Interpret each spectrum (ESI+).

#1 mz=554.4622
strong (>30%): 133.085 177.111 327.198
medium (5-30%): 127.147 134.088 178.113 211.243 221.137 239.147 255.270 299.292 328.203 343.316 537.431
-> [M+NH4]+ of C29H60O8; a weak lead is CCCCCCCCCCCCCCCOCCOCCOCCOCCOCCOCCOCCO or something close to it. Likely class: Organooxygen compounds. (p = 0.55). Eluted at 10.0 min.
Candidates for C29H60O8 [M+NH4]+, with the chance of each: CCCCCCCCCCCCCCCOCCOCCOCCOCCOCCOCCOCCO: 55%; something else: 45%
Peak assignments: 537.431 = C29H61O8+ (loss of NH3); 327.198 = C14H31O8+; 299.292 = C19H39O2+; 255.270 = C17H35O+; 239.147 = C10H23O6+; 211.243 = C15H31+; 127.147 = C9H19+

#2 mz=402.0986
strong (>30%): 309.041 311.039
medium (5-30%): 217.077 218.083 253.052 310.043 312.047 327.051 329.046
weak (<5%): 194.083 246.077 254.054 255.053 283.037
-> Ranked ion formulas (unconfirmed): C15H20N3O8S+ (100% of fragment height). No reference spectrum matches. Eluted at 10.1 min.

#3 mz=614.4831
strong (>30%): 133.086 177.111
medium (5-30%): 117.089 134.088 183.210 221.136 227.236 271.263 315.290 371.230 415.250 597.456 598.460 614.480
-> [M+NH4]+ of C31H64O10; a weak lead is CCCCCCCCCCCCCOCCOCCOCCOCCOCCOCCOCCOCCOCCO or something close to it. Likely class: Organooxygen compounds. (p = 0.51). Eluted at 9.0 min.
Candidates for C31H64O10 [M+NH4]+, with the chance of each: CCCCCCCCCCCCCOCCOCCOCCOCCOCCOCCOCCOCCOCCO: 37%; CC(C)CCCCCCCCCCOCCOCCOCCOCCOCCOCCOCCOCCOCCO: 6%; CCCCCCCCCCC(C)COCCOCCOCCOCCOCCOCCOCCOCCOCCO: 4%; something else: 53%
Peak assignments: 614.480 = C31H68NO10+ precursor; 597.456 = C31H65O10+ (loss of NH3); 415.250 = C18H39O10+; 371.230 = C16H35O9+; 315.290 = C19H39O3+; 271.263 = C17H35O2+; 227.236 = C15H31O+; 221.136 = C10H21O5+; 183.210 = C13H27+; 133.086 = C6H13O3+

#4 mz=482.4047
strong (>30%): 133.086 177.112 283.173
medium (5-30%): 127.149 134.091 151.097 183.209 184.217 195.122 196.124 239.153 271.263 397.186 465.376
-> Ion C25H56NO7+, likely [M+NH4]+ of C25H52O7; structure open. (p = 0.87). Eluted at 9.1 min.
Candidates for C25H52O7 [M+NH4]+, with the chance of each: CCCCCCCCCCCCCOCCOCCOCCOCCOCCOCCO: 24%; CCCCCCCCCCCC(C)OCCOCCOCCOCCOCCOCCO (in silico): 8%; something else: 68%
Peak assignments: 465.376 = C25H53O7+ (loss of NH3); 283.173 = C12H27O7+; 195.122 = C8H19O5+; 183.209 = C13H27+; 151.097 = C6H15O4+; 127.149 = C9H19+

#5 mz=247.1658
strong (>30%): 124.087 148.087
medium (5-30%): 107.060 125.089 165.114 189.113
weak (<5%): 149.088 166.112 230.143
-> Tentative composition C12H19N6+. (p = 0.74). Eluted at 14.2 min.
Peak assignments: 189.113 = C10H13N4+ (loss of C2H6N2); 165.114 = C8H13N4+ (loss of C4H6N2); 148.087 = C8H10N3+ (loss of C4H9N3); 124.087 = C6H10N3+; 107.060 = C6H7N2+

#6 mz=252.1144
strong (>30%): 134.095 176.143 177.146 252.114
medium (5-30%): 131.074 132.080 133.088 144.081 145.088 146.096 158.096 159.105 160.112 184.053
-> Losses from the precursor: C5H8 to 184.053. No formula scored well. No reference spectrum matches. Eluted at 14.2 min.

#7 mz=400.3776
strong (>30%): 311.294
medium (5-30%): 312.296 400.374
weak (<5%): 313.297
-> [M]+ of C24H50NO3; a weak lead is 2-hydroxyethyl-dimethyl-(2-octadecanoyloxyethyl)azanium, CCCCCCCCCCCCCCCCCC(=O)OCC[N+](C)(C)CCO or something close to it. (p = 0.59). Eluted at 9.1 min.
Candidates for C24H50NO3 [M]+, with the chance of each: 2-hydroxyethyl-dimethyl-(2-octadecanoyloxyethyl)azanium, CCCCCCCCCCCCCCCCCC(=O)OCC[N+](C)(C)CCO: 59%; something else: 41%
Peak assignments: 400.374 = C24H50NO3+ precursor; 311.294 = C20H39O2+ (loss of C4H11NO)

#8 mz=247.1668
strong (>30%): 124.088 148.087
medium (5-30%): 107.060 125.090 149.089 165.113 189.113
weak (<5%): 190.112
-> Tentative composition C12H19N6+. (p = 0.74). Eluted at 14.3 min.
Peak assignments: 189.113 = C10H13N4+ (loss of C2H6N2); 165.113 = C8H13N4+ (loss of C4H6N2); 148.087 = C8H10N3+ (loss of C4H9N3); 124.088 = C6H10N3+; 107.060 = C6H7N2+

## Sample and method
Study organism: Homo sapiens
Instrument: maXis
Run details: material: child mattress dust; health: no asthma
Study: Mattress Dust
Tags: asthma
